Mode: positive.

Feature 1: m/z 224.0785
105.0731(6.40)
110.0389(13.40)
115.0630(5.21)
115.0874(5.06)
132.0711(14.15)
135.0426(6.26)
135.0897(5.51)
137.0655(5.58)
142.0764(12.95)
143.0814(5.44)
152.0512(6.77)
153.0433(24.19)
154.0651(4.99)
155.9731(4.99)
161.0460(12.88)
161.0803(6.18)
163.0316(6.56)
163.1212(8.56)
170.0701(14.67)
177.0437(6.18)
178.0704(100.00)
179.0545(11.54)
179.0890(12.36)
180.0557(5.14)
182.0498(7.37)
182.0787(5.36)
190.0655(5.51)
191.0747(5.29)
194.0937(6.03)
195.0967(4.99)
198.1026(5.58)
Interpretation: Likely formula C8H9N5O3 ([M+H]+, ion C8H10N5O3+). Elutes at 29 s.

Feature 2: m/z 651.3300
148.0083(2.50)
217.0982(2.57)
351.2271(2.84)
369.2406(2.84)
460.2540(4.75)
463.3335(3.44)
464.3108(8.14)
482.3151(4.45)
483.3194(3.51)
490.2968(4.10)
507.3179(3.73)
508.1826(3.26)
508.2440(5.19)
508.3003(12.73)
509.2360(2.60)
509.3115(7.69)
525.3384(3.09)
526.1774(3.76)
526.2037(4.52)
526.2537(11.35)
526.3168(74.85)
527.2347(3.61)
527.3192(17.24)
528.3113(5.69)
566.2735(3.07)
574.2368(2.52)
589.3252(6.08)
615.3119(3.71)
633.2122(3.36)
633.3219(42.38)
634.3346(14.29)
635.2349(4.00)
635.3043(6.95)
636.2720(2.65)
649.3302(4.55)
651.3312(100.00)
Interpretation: Candidate ion formulas, none certain: C29H51N2O14+ (score 0.31, explains 90%). Losses from the precursor: H2O to 633.3219. Elutes at 222 s.

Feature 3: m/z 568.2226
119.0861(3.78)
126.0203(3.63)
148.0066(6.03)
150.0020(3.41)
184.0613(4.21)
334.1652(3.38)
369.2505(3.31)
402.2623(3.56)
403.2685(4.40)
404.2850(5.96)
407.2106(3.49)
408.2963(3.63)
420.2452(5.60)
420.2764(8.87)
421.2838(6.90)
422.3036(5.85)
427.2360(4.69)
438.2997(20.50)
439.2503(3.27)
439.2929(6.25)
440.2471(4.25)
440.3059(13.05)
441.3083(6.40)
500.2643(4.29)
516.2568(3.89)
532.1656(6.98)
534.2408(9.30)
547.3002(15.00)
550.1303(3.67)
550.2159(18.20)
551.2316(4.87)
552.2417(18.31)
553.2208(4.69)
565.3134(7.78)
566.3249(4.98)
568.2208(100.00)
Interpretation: Losses from the precursor: H2O to 550.2159. Low-mass fragments fit 119.0861 C9H11+. Elutes at 234 s.

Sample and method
Source given for the study: animalia
Instrument: maXis
Preparation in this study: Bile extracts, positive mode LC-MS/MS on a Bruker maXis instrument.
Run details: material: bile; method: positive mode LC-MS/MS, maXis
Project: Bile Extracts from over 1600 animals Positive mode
Tags: Bile Acids, Animals, Bile Salts
Accession: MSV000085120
